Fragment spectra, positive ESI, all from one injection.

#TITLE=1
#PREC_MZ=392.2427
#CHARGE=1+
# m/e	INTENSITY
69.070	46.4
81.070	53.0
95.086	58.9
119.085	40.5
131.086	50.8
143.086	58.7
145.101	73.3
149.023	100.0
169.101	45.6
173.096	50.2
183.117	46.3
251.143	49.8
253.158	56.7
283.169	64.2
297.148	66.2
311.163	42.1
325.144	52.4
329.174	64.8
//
Peaks explained: 149.023 C8H5O3+, 145.101 C11H13+. Ion formula probably C22H34NO5+. (p = 0.83). Retention 3.4 min.

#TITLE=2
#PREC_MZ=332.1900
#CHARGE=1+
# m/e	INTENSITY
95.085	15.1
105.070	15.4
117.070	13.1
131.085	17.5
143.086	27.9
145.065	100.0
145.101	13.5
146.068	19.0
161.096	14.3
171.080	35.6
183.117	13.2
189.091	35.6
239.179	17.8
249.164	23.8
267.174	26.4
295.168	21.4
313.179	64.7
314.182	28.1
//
Ion formula probably C16H30NO4S+. A better scan would help confirm this. (p = 0.80). Retention 3.3 min.

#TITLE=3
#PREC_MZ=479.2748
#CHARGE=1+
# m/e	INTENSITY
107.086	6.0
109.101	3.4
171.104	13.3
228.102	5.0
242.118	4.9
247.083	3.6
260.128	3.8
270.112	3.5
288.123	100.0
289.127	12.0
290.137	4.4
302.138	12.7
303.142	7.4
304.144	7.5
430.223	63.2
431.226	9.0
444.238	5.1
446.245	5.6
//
Ion formula probably C25H39N2O7+. Another ion of the same compound would help confirm this. (p = 0.88). Retention 3.3 min.

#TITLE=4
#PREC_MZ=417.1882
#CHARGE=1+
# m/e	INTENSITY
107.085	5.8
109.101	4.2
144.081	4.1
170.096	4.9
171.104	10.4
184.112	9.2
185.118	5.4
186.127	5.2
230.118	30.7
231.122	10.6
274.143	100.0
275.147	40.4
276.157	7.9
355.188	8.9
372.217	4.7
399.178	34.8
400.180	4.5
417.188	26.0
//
Losses from the precursor: H2O to 399.178. Ion formula probably C21H30NaO7+. A better scan would help confirm this. Retention 3.5 min.

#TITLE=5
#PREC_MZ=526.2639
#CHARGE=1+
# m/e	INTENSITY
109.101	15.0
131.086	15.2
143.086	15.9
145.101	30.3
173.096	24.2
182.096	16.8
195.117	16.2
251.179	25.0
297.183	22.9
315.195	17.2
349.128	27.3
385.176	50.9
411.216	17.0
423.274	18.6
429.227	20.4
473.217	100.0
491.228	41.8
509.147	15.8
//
Losses from the precursor: H2O + NH3 to 491.228. Fragment formulas: 491.228 C26H35O9+, 473.217 C26H33O8+, 349.128 C18H21O7+, 251.179 C19H23+, 173.096 C12H13O+, 145.101 C11H13+. Ion formula probably C26H40NO10+. (p = 0.63). Retention 3.4 min.

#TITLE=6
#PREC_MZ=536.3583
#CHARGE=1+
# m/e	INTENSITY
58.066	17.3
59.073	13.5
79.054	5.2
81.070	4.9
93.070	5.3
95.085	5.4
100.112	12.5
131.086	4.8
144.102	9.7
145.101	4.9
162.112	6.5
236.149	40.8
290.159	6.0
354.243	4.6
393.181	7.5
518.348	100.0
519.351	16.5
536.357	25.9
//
Losses from the precursor: H2O to 518.348. Fragments: 518.348 C30H48NO6+, 236.149 C10H22NO5+, 58.066 C3H8N+. Ion C30H50NO7+, likely [M+H]+ of C30H49NO7; structure open. (p = 0.76). Retention 3.4 min.

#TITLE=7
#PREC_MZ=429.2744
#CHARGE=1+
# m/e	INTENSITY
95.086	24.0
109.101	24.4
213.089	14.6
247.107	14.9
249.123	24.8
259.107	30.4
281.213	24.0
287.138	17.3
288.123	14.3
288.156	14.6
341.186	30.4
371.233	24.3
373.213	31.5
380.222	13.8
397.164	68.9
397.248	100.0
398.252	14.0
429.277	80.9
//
Losses from the precursor: CH4O to 397.248, C4H8 to 373.213. Main product ions: 397.248 C24H33N2O3+, 373.213 C21H29N2O4+, 341.186 C20H25N2O3+. Ion C25H37N2O4+, likely [M+H]+ of C25H36N2O4; structure open. (p = 0.76). Retention 3.4 min.

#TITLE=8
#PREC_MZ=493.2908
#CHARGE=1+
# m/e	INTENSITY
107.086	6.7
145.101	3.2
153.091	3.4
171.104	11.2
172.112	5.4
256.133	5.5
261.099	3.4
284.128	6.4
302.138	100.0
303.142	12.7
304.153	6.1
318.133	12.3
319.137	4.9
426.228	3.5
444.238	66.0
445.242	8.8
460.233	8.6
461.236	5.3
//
Peaks explained: 444.238 C25H34NO6+, 302.138 C17H20NO4+. Ion C26H41N2O7+, likely [M+NH4]+ of C26H37NO7; structure open. (p = 0.78). Retention 3.3 min.

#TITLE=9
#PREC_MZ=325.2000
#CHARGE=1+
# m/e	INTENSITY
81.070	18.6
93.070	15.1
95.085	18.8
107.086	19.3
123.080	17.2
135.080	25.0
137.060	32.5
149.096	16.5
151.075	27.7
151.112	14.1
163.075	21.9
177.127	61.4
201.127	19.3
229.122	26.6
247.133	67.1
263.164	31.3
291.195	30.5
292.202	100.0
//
Ion formula C18H29O5+; adduct and structure open. A better scan would help confirm this. (p = 0.95). Retention 3.4 min.

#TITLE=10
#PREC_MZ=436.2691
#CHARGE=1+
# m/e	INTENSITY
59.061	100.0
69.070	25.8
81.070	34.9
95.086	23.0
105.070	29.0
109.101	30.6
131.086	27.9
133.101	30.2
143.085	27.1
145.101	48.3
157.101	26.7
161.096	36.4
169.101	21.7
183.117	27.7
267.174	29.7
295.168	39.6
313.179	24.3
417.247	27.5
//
Assigned ions: 161.096 C11H13O+, 145.101 C11H13+, 81.070 C6H9+. Ion C24H38NO6+, likely [M+NH4]+ of C24H34O6; structure open. Likely class: Prenol lipids. (p = 0.97). Retention 3.5 min.

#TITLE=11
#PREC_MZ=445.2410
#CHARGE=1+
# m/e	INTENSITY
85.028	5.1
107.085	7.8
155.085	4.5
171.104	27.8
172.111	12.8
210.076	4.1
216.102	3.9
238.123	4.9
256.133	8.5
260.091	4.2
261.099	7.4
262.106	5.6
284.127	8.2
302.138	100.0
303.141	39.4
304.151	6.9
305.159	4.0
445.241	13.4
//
Ion formula probably C22H37O9+. A better scan would help confirm this. (p = 0.86). Retention 3.3 min.

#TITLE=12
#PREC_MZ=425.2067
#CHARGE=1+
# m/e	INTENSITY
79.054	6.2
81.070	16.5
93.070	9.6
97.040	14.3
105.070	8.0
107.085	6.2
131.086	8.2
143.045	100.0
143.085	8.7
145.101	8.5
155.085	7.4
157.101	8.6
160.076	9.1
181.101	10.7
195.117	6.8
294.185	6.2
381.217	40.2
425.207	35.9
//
Losses from the precursor: CO2 to 381.217. Candidate ion formulas, none certain: C24H29N2O5+, score 0.73. Top candidate: [M+H]+ of C24H28N2O5. Assuming C24H29N2O5+: fragments: 381.217 C23H29N2O3+, 143.045 C5H7N2O3+, 97.040 C4H5N2O+, 81.070 C6H9+. Retention 3.5 min.

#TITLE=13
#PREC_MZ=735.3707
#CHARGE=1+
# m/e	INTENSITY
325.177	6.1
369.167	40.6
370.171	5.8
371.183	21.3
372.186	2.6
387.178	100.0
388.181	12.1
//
Fragment formulas: 371.183 C20H28NaO5+, 369.167 C20H26NaO5+. Ion formula probably C40H56NaO11+. Likely class: Prenol lipids. (p = 0.71). Retention 3.3 min.

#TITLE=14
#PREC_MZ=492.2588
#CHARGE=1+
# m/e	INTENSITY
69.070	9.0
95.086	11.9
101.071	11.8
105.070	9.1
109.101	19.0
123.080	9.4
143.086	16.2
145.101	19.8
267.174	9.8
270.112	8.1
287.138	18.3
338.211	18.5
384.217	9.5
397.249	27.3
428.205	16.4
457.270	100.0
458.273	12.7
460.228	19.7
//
Fragments: 145.101 C11H13+, 109.101 C8H13+. Ion formula probably C26H38NO8+. Retention 3.5 min.

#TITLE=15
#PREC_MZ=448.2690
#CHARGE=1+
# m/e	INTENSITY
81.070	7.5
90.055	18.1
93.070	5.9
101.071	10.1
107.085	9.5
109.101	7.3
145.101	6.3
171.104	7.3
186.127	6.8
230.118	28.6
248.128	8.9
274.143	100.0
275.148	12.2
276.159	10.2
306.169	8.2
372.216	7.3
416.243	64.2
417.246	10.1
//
Losses from the precursor: CH4O to 416.243. Peaks explained: 416.243 C24H34NO5+, 276.159 C16H22NO3+, 274.143 C16H20NO3+, 230.118 C14H16NO2+, 107.085 C8H11+, 90.055 C3H8NO2+. Ion formula probably C25H38NO6+. (p = 0.85). Retention 3.5 min.

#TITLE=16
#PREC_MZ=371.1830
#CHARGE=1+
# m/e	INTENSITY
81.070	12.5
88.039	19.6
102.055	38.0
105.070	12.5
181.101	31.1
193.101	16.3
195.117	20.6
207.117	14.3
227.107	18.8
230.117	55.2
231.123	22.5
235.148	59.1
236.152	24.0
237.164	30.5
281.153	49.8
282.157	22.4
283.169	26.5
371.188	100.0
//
Ion formula probably C20H28NaO5+. A better scan would help confirm this. (p = 0.74). Retention 3.6 min.

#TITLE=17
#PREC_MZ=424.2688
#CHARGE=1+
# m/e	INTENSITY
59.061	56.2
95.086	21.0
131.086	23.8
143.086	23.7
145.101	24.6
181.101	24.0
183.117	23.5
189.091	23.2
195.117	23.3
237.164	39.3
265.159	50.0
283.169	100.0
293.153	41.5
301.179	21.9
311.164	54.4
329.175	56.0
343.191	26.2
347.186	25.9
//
Fragments: 329.175 C20H25O4+, 311.164 C20H23O3+, 293.153 C20H21O2+. Ion C23H38NO6+, likely [M+NH4]+ of C23H34O6; structure open. (p = 0.99). Retention 3.3 min.

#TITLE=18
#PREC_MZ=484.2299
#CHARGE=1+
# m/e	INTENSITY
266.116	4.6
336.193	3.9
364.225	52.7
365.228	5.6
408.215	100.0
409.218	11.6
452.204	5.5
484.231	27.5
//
Ion C25H35NNaO7+, likely [M+Na]+ of C25H35NO7; structure open. (p = 0.87). Retention 3.3 min.

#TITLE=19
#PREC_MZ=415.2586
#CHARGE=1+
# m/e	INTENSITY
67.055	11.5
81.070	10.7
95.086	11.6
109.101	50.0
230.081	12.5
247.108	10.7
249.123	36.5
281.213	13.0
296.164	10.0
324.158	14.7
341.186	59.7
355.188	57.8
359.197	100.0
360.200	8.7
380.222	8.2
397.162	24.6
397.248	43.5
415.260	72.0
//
Losses from the precursor: H2O to 397.248, C4H8 to 359.197. Peaks explained: 359.197 C20H27N2O4+, 341.186 C20H25N2O3+, 109.101 C8H13+. Ion C24H35N2O4+, likely [M+H]+ of C24H34N2O4; structure open. (p = 0.86). Retention 3.4 min.

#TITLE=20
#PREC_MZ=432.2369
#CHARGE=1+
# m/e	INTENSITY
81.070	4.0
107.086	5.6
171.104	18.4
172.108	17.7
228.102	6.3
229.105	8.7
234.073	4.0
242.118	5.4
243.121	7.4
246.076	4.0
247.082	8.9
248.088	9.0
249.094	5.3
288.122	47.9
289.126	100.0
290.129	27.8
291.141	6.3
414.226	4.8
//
Ion formula probably C24H34NO6+. A better scan would help confirm this. Retention 3.3 min.

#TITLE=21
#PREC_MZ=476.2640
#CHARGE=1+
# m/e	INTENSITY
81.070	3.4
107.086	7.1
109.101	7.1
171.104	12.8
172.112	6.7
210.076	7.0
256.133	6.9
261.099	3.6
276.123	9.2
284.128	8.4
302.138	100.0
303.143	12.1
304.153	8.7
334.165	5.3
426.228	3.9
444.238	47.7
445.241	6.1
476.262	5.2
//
Losses from the precursor: CH4O to 444.238. Assigned ions: 444.238 C25H34NO6+, 304.153 C17H22NO4+, 302.138 C17H20NO4+, 276.123 C15H18NO4+. Ion formula probably C26H38NO7+. (p = 0.63). Retention 3.3 min.

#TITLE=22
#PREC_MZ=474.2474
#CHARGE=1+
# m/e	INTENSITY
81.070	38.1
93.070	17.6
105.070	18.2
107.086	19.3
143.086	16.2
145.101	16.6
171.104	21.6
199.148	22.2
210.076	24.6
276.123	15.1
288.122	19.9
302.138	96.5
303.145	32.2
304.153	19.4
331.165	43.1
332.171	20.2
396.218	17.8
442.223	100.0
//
Losses from the precursor: CH4O to 442.223. Peaks explained: 442.223 C25H32NO6+, 302.138 C17H20NO4+, 81.070 C6H9+. Ion formula probably C26H36NO7+. (p = 0.57). Retention 3.3 min.
Candidates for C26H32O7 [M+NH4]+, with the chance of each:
0.14 CC12OC3CC(O1)C1(C=O)C4CCC5(C)C(c6ccc(=O)oc6)CCC5(O)C4CCC1(C3)O2
0.86 other

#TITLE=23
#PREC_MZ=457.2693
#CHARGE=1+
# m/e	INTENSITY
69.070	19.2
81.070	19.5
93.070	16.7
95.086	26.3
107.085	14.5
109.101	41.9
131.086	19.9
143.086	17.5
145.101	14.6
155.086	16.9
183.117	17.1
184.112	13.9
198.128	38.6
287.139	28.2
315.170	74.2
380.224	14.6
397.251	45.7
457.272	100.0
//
Losses from the precursor: C2H4O2 to 397.251. Fragment formulas: 397.251 C24H33N2O3+, 315.170 C18H23N2O3+, 287.139 C16H19N2O3+, 198.128 C14H16N+, 109.101 C8H13+, 95.086 C7H11+. Ion formula probably C26H37N2O5+. (p = 0.76). Retention 3.6 min.

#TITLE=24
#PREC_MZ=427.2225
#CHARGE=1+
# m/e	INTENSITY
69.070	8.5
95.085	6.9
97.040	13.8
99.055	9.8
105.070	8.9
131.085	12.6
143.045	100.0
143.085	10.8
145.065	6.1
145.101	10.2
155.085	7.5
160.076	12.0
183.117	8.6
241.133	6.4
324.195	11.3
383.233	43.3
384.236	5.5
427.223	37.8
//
Losses from the precursor: CO2 to 383.233. Candidate ion formulas, none certain: C24H31N2O5+, score 0.68. Assuming C24H31N2O5+: fragments: 383.233 C23H31N2O3+, 143.045 C5H7N2O3+. Retention 3.6 min.

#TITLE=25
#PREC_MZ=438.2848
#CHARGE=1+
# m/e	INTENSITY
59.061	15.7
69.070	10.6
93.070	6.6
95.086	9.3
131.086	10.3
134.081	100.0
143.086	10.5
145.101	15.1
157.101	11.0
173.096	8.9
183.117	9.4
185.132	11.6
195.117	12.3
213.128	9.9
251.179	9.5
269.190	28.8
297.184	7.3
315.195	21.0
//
Ion formula probably C24H40NO6+. (p = 0.65). Retention 3.3 min.

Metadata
Source given for the study: environmental samples
Acquired on: Q Exactive
Preparation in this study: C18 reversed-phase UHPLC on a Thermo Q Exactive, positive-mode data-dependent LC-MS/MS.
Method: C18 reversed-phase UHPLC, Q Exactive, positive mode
Project: EMP 500 Metabolomics
